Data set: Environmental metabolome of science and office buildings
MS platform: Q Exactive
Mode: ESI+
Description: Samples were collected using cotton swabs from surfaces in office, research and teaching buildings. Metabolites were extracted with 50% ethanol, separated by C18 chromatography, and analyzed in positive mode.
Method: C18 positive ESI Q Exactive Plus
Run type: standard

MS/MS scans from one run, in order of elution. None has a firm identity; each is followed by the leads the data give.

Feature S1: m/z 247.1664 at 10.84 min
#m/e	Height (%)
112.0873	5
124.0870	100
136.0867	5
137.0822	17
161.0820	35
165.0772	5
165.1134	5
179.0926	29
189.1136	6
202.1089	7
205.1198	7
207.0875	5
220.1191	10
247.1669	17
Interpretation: Ion formula probably C12H19N6+. Another ion of the same compound would help confirm this.
Peak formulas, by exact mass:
m/z 112.0873 C5H10N3+
m/z 124.0870 C6H10N3+
m/z 136.0867 C7H10N3+
m/z 137.0822 C6H9N4+
m/z 161.0820 C8H9N4+
m/z 165.1134 C8H13N4+
m/z 189.1136 C10H13N4+
m/z 202.1089 C10H12N5+
m/z 205.1198 C9H13N6+
m/z 247.1669 precursor

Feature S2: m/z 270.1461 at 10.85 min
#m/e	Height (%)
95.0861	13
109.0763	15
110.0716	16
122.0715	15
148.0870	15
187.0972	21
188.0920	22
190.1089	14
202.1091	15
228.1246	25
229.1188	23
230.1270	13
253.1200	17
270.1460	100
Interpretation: Precursor loses NH3 to 253.1200. Fragments with one fitting formula: 148.0870 C8H10N3+, 122.0715 C6H8N3+, 109.0763 C6H9N2+, 95.0861 C7H11+.

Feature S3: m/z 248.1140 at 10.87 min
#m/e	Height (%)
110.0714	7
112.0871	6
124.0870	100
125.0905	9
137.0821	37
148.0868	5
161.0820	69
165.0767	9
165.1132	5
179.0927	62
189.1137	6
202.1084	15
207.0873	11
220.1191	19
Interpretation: Ion formula probably C11H14N5O2+.
Peak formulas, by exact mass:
m/z 110.0714 C5H8N3+
m/z 112.0871 C5H10N3+
m/z 124.0870 C6H10N3+
m/z 137.0821 C6H9N4+
m/z 148.0868 C8H10N3+
m/z 161.0820 C8H9N4+
m/z 165.0767 C7H9N4O+
m/z 165.1132 C8H13N4+
m/z 179.0927 C8H11N4O+
m/z 189.1137 C10H13N4+
m/z 202.1084 C10H12N5+
m/z 207.0873 C9H11N4O2+
m/z 220.1191 C10H14N5O+

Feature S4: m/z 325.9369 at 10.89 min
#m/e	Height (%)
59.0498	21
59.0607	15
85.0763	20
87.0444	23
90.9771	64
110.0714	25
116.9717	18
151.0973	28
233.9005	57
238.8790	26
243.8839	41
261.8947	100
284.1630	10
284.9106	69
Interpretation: Reads as inorganic or metal-containing ion. A better scan would help confirm this.

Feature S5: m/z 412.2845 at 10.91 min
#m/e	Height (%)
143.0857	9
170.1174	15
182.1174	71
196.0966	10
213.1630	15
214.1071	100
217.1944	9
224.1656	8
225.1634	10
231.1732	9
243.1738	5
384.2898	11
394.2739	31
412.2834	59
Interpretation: Composition C26H38NO3+; not identified further.
Peak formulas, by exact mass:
m/z 143.0857 C11H11+
m/z 170.1174 C9H16NO2+
m/z 182.1174 C10H16NO2+
m/z 196.0966 C10H14NO3+
m/z 213.1630 C16H21+
m/z 217.1944 C16H25+
m/z 224.1656 C13H22NO2+
m/z 225.1634 C17H21+
m/z 243.1738 C17H23O+
m/z 384.2898 C25H38NO2+
m/z 394.2739 C26H36NO2+
m/z 412.2834 precursor

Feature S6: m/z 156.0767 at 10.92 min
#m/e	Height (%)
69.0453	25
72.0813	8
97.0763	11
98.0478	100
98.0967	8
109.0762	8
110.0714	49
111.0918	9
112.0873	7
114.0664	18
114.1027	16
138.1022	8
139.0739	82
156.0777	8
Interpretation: Likely histidine, NC(Cc1c[nH]cn1)C(=O)O (C6H9N3O2, [M+H]+).
Chance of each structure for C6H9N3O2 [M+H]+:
histidine, NC(Cc1c[nH]cn1)C(=O)O, p=76%
not listed, p=24%
Peak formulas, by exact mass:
m/z 69.0453 C3H5N2+
m/z 72.0813 C4H10N+
m/z 97.0763 C5H9N2+
m/z 110.0714 C5H8N3+ histidine immonium
m/z 112.0873 C5H10N3+
m/z 114.0664 C4H8N3O+
m/z 139.0739 C6H9N3O+•
m/z 156.0777 precursor

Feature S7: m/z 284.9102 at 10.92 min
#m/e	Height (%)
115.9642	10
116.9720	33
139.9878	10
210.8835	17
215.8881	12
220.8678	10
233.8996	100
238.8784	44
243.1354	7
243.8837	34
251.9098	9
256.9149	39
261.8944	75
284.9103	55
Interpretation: Reads as inorganic or metal-containing ion. A better scan would help confirm this.

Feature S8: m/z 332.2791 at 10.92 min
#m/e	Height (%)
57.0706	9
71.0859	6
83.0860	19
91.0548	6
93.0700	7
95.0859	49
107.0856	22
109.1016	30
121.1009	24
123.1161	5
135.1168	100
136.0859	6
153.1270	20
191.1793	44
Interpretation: C18H38NO4+; most likely C18H34O4 as [M+NH4]+. No structure assigned.
Chance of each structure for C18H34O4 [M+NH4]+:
CC(C)CC(C)(C#CC(C)(CC(C)C)OCCO)OCCO, p=18%
not listed, p=82%
Peak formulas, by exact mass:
m/z 57.0706 C4H9+
m/z 71.0859 C5H11+
m/z 83.0860 C6H11+
m/z 91.0548 C7H7+
m/z 93.0700 C7H9+
m/z 95.0859 C7H11+
m/z 107.0856 C8H11+
m/z 109.1016 C8H13+
m/z 121.1009 C9H13+
m/z 123.1161 C9H15+
m/z 135.1168 C10H15+
m/z 153.1270 C10H17O+
